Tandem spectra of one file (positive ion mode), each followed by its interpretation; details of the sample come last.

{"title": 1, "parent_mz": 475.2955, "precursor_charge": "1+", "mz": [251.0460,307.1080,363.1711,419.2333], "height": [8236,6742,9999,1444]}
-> [M+H]+ of C28H43O4P; best candidate, uncertain: bis(2,4-ditert-butylphenyl) hydrogen phosphate, CC(C)(C)c1ccc(OP(=O)(O)Oc2ccc(C(C)(C)C)cc2C(C)(C)C)c(C(C)(C)C)c1. Class: Organic phosphoric acids and derivatives. Estimated probability 0.51. Retention time: 6.3 min.
Annotated peaks: 251.0460 C12H12O4P+ | 307.1080 C16H20O4P+ | 363.1711 C20H28O4P+ | 419.2333 C24H36O4P+ (C4H8 lost)
Chance of each structure for C28H43O4P [M+H]+: bis(2,4-ditert-butylphenyl) hydrogen phosphate, CC(C)(C)c1ccc(OP(=O)(O)Oc2ccc(C(C)(C)C)cc2C(C)(C)C)c(C(C)(C)C)c1 (0.51) | other (0.49)

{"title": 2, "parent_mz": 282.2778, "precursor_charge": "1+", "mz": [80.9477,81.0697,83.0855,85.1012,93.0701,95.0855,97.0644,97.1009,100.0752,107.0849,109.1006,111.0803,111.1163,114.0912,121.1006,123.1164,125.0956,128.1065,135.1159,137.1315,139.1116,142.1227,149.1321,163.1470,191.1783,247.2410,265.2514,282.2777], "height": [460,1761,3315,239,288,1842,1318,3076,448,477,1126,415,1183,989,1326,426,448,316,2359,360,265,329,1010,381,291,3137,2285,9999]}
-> Tentatively the lipid FA 18:1 amide (C18H35NO, [M+H]+). Estimated probability 0.52. Retention time: 6.3 min.
Annotated peaks: 81.0697 C6H9+ | 83.0855 C6H11+ | 85.1012 C6H13+ | 93.0701 C7H9+ | 95.0855 C7H11+ | 97.0644 C6H9O+ | 97.1009 C7H13+ | 100.0752 C5H10NO+ | 107.0849 C8H11+ | 109.1006 C8H13+ | 111.0803 C7H11O+ | 111.1163 C8H15+ | 114.0912 C6H12NO+ | 121.1006 C9H13+ | 123.1164 C9H15+ | 125.0956 C8H13O+ | 128.1065 C7H14NO+ | 135.1159 C10H15+ | 137.1315 C10H17+ | 139.1116 C9H15O+ | 142.1227 C8H16NO+ | 149.1321 C11H17+ | 247.2410 C18H31+ (H2O + NH3 lost) | 265.2514 C18H33O+ (NH3 lost) | 282.2777 C18H36NO+ precursor

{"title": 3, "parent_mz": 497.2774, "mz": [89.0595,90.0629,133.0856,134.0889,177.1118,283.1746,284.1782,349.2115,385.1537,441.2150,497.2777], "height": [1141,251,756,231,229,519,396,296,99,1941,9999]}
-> The ion is C28H43NaO4P+. This ion alone may not settle the call. Retention time: 6.4 min.

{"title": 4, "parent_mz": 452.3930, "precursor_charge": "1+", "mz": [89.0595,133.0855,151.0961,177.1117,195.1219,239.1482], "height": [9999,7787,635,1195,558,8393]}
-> [M+NH4]+ of C24H50O6; probably CCCCCCCCCCCCCCOCCOCCOCCOCCOCCO or a near isomer. Class: Organooxygen compounds. Estimated probability 0.75. Retention time: 6.4 min.
Annotated peaks: 151.0961 C6H15O4+ | 195.1219 C8H19O5+ | 239.1482 C10H23O6+
Chance of each structure for C24H50O6 [M+NH4]+: CCCCCCCCCCCCCCOCCOCCOCCOCCOCCO (0.75) | other (0.25)

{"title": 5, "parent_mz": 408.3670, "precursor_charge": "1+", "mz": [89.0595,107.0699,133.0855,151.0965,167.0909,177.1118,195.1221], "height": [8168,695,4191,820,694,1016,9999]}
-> [M+NH4]+ of C22H46O5; a weak lead is 2-[2-[2-(2-tetradecoxyethoxy)ethoxy]ethoxy]ethanol, CCCCCCCCCCCCCCOCCOCCOCCOCCO or something close to it. Class: Organooxygen compounds. Estimated probability 0.64. Retention time: 6.4 min.
Annotated peaks: 107.0699 C4H11O3+ | 151.0965 C6H15O4+ | 167.0909 C6H15O5+ | 195.1221 C8H19O5+
Chance of each structure for C22H46O5 [M+NH4]+: 2-[2-[2-(2-tetradecoxyethoxy)ethoxy]ethoxy]ethanol, CCCCCCCCCCCCCCOCCOCCOCCOCCO (0.64) | other (0.36)

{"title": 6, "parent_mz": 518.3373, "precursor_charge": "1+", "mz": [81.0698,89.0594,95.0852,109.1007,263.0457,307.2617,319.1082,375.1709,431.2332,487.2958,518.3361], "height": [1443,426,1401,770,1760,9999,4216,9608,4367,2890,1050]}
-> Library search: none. Formula candidates: C30H49NO4P+ 0.31. Mass differences fit CH5N to 487.2958. By mass alone: 109.1007 C8H13+, 95.0852 C7H11+, 81.0698 C6H9+. Retention time: 6.4 min.

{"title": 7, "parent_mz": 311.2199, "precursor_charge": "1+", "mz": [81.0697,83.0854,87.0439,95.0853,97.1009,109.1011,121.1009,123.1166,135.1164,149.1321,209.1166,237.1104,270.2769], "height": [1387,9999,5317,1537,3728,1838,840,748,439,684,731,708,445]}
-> Ion C18H31O4+, likely [M+H]+ of C18H30O4; structure open. Estimated probability 0.72. Retention time: 6.4 min.
Annotated peaks: 81.0697 C6H9+ | 83.0854 C6H11+ | 87.0439 C4H7O2+ | 95.0853 C7H11+ | 97.1009 C7H13+ | 109.1011 C8H13+ | 121.1009 C9H13+ | 123.1166 C9H15+ | 135.1164 C10H15+ | 149.1321 C11H17+ | 209.1166 C12H17O3+
Chance of each structure for C18H30O4 [M+H]+: 10-(2-methylprop-2-enoyloxy)decyl 2-methylprop-2-enoate, C=C(C)C(=O)OCCCCCCCCCCOC(=O)C(=C)C (0.26) | C=C(C)C(=O)OCCC(CCCCC)CCOC(=O)C(=C)C (0.03) | C=C(C)C(=O)OCC(CCC)(CCCC)COC(=O)C(=C)C (0.03) | other (0.68)

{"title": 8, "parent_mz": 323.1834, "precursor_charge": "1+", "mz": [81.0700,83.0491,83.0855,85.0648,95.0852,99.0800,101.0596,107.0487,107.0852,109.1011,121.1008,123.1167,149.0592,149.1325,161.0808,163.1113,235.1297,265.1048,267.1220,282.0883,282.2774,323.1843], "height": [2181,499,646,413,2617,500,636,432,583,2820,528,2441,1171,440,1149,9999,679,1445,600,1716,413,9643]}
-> Ion formula probably C18H27O5+. The call may need more than this one scan. Estimated probability 0.63. Retention time: 6.5 min.
Annotated peaks: 81.0700 C6H9+ | 83.0491 C5H7O+ | 83.0855 C6H11+ | 85.0648 C5H9O+ | 95.0852 C7H11+ | 99.0800 C6H11O+ | 101.0596 C5H9O2+ | 107.0487 C7H7O+ | 107.0852 C8H11+ | 109.1011 C8H13+ | 121.1008 C9H13+ | 123.1167 C9H15+ | 149.0592 C9H9O2+ | 149.1325 C11H17+ | 161.0808 C7H13O4+ | 163.1113 C11H15O+ | 267.1220 C14H19O5+ (C4H8 lost) | 323.1843 C18H27O5+ precursor

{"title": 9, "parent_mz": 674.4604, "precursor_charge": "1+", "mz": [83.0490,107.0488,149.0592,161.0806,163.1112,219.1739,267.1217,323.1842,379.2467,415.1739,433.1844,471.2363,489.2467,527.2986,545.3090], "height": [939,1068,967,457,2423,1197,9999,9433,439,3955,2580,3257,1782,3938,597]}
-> Likely CC(C)(C)c1cc(CCC(=O)OCC(CO)(CO)COC(=O)CCc2cc(C(C)(C)C)c(O)c(C(C)(C)C)c2)cc(C(C)(C)C)c1O (C39H60O8, [M+NH4]+). Estimated probability 0.77. Retention time: 6.5 min.
Annotated peaks: 83.0490 C5H7O+ | 107.0488 C7H7O+ hydroxybenzyl | 149.0592 C9H9O2+ | 161.0806 C7H13O4+ | 163.1112 C11H15O+ | 219.1739 C15H23O+ (piece *Cc1cc(C(C)(C)C)c(O)c(C(C)(C)C)c1) | 267.1217 C14H19O5+ | 323.1842 C18H27O5+ | 379.2467 C22H35O5+ | 433.1844 C23H29O8+ | 489.2467 C27H37O8+ | 545.3090 C31H45O8+
Chance of each structure for C39H60O8 [M+NH4]+: CC(C)(C)c1cc(CCC(=O)OCC(CO)(CO)COC(=O)CCc2cc(C(C)(C)C)c(O)c(C(C)(C)C)c2)cc(C(C)(C)C)c1O (0.77) | other (0.23)

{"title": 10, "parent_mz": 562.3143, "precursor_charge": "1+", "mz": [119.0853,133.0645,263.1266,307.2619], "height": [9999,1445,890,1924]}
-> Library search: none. Formula candidates: C34H44NO6+ 0.77. Assuming C34H44NO6+: main product ions: 307.2619 C20H35O2+, 263.1266 C15H19O4+, 133.0645 C9H9O+, 119.0853 C9H11+. Retention time: 6.5 min.

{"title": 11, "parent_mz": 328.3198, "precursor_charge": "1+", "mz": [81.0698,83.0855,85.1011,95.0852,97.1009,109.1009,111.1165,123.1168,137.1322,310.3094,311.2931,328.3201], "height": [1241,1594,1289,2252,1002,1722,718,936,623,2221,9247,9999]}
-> [M+H]+ of C20H41NO2; probably NAE 18:0, CCCCCCCCCCCCCCCCCC(=O)NCCO or a near isomer. Class: Organonitrogen compounds. Estimated probability 0.82. Retention time: 6.5 min.
Annotated peaks: 81.0698 C6H9+ | 83.0855 C6H11+ | 85.1011 C6H13+ | 95.0852 C7H11+ | 97.1009 C7H13+ | 109.1009 C8H13+ | 111.1165 C8H15+ | 123.1168 C9H15+ | 137.1322 C10H17+ | 310.3094 C20H40NO+ (H2O lost) | 311.2931 C20H39O2+ (NH3 lost) | 328.3201 C20H42NO2+ precursor
Chance of each structure for C20H41NO2 [M+H]+: NAE 18:0, CCCCCCCCCCCCCCCCCC(=O)NCCO (0.82) | other (0.18)

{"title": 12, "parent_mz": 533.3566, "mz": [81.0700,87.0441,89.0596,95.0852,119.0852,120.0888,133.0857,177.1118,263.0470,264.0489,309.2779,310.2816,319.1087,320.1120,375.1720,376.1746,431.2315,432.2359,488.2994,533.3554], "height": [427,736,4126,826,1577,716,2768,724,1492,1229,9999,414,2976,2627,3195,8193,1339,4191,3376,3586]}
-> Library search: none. Formula candidates: C30H49N2O6+ 0.48. Mass differences fit C2H7N to 488.2994. By mass alone: 133.0857 C6H13O3+, 119.0852 C9H11+, 95.0852 C7H11+, 89.0596 C4H9O2+, 87.0441 C4H7O2+. Possible markers: 133.0857 (polyethylene glycol unit), 89.0596 (polyethylene glycol unit). Retention time: 6.5 min.

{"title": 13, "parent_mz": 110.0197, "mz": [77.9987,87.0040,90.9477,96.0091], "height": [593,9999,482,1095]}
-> Reads as magnesium adduct ion (MgC2H4N3O+). Estimated probability 0.92. Retention time: 6.5 min.

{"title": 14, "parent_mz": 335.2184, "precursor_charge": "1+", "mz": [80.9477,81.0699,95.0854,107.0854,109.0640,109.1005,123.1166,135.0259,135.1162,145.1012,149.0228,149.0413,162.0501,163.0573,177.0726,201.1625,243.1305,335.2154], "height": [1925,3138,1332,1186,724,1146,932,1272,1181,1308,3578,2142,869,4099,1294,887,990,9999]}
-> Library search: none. No confident formula. By mass alone: 135.1162 C10H15+, 123.1166 C9H15+, 109.1005 C8H13+, 107.0854 C8H11+, 95.0854 C7H11+, 81.0699 C6H9+. Retention time: 6.6 min.

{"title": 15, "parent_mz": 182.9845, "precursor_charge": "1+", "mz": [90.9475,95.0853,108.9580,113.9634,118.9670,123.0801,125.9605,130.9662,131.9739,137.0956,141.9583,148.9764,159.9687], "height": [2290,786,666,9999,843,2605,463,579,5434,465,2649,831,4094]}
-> Reads as iron adduct ion (FeC5H7N2O2+). This scan alone may not settle the call. Estimated probability 0.89. Retention time: 6.7 min.

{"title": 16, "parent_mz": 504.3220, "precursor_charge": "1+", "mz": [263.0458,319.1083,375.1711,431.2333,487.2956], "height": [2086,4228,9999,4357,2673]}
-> [M+NH4]+ of C29H43O4P; best candidate, uncertain: CC(C)(C)c1cc2c(c(C(C)(C)C)c1)OP(=O)(O)Oc1c(cc(C(C)(C)C)cc1C(C)(C)C)C2. Estimated probability 0.63. Retention time: 6.7 min.
Annotated peaks: 263.0458 C13H12O4P+ | 319.1083 C17H20O4P+ | 375.1711 C21H28O4P+ | 431.2333 C25H36O4P+ (C4H11N lost) | 487.2956 C29H44O4P+ (NH3 lost)
Chance of each structure for C29H43O4P [M+NH4]+: CC(C)(C)c1cc2c(c(C(C)(C)C)c1)OP(=O)(O)Oc1c(cc(C(C)(C)C)cc1C(C)(C)C)C2 (0.63) | other (0.37)

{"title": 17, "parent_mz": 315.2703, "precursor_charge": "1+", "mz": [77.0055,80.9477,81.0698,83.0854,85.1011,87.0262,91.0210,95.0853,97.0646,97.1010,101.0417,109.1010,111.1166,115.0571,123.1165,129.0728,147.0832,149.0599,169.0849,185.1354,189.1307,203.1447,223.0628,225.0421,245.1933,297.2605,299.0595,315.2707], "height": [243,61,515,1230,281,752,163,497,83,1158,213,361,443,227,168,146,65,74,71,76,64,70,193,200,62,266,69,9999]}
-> Ion C19H39OS+, likely [M+H]+ of C19H38OS; structure open. Estimated probability 0.76. Retention time: 6.7 min.
Annotated peaks: 77.0055 C2H5OS+ | 81.0698 C6H9+ | 83.0854 C6H11+ | 85.1011 C6H13+ | 87.0262 C4H7S+ | 91.0210 C3H7OS+ | 95.0853 C7H11+ | 97.0646 C6H9O+ | 97.1010 C7H13+ | 101.0417 C5H9S+ | 109.1010 C8H13+ | 111.1166 C8H15+ | 115.0571 C6H11S+ | 123.1165 C9H15+ | 129.0728 C7H13S+ | 147.0832 C7H15OS+ | 185.1354 C11H21S+ | 189.1307 C10H21OS+ | 245.1933 C14H29OS+ (C5H10 lost) | 297.2605 C19H37S+ (H2O lost) | 315.2707 C19H39OS+ precursor

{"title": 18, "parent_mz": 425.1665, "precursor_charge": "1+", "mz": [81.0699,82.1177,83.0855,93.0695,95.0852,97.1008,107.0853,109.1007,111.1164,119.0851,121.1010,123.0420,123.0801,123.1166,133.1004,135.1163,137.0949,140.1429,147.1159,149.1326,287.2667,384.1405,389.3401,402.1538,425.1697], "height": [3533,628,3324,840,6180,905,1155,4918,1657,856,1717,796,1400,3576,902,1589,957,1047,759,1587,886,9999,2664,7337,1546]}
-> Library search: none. No confident formula. By mass alone: 149.1326 C11H17+, 147.1159 C11H15+, 140.1429 C9H18N+, 135.1163 C10H15+, 133.1004 C10H13+, 123.1166 C9H15+, 123.0801 C8H11O+, 121.1010 C9H13+, 119.0851 C9H11+, 111.1164 C8H15+, 109.1007 C8H13+, 107.0853 C8H11+, 97.1008 C7H13+, 95.0852 C7H11+, 93.0695 C7H9+, 83.0855 C6H11+, 81.0699 C6H9+. Retention time: 6.8 min.

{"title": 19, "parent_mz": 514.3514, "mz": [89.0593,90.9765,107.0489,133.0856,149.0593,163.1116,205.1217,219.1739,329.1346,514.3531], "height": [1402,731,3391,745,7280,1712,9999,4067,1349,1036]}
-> Ion C31H48NO5+, likely [M+NH4]+ of C31H44O5; structure open. Estimated probability 0.88. Retention time: 6.8 min.
Annotated peaks: 107.0489 C7H7O+ | 149.0593 C9H9O2+ | 163.1116 C11H15O+ | 205.1217 C13H17O2+ | 219.1739 C15H23O+ | 514.3531 C31H48NO5+ precursor
Chance of each structure for C31H44O5 [M+NH4]+: Cc1cc(CCC(=O)O)cc(C(C)(C)C)c1OC(=O)CCc1cc(C(C)(C)C)c(O)c(C(C)(C)C)c1 (0.15) | other (0.85)

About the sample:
Organism or sample type: Homo sapiens
Mass spectrometer: Q Exactive
Material: tooth powder
Extract: methanol-water (1:1)
Method: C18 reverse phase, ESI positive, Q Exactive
Clinical group: no disease reported
Study: phase2 1000 teeth
Accession: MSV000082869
